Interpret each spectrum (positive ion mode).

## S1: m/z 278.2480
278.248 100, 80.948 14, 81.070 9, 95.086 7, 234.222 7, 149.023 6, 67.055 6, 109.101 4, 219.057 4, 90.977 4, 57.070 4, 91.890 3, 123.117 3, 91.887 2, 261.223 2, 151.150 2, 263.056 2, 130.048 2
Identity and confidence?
Best ion formula, uncertain: C18H32NO+. tR 4.0 min.

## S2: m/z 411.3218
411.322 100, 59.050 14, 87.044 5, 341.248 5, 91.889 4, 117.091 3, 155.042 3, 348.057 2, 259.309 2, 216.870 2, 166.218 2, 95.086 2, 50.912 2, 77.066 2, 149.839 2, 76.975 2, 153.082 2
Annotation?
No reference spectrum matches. Formula candidates: C23H43N2O4+ (score 0.16, explains 33%). Low-mass fragments fit 117.091 C6H13O2+, 95.086 C7H11+, 87.044 C4H7O2+, 59.050 C3H7O+. tR 4.0 min.

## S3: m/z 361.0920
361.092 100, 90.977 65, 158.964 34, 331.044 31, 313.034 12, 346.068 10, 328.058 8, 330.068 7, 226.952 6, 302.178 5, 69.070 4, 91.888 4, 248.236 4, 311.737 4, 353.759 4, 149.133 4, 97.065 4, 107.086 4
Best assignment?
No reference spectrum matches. Formula: undetermined. Low-mass fragments fit 107.086 C8H11+, 97.065 C6H9O+, 69.070 C5H9+. tR 4.0 min.

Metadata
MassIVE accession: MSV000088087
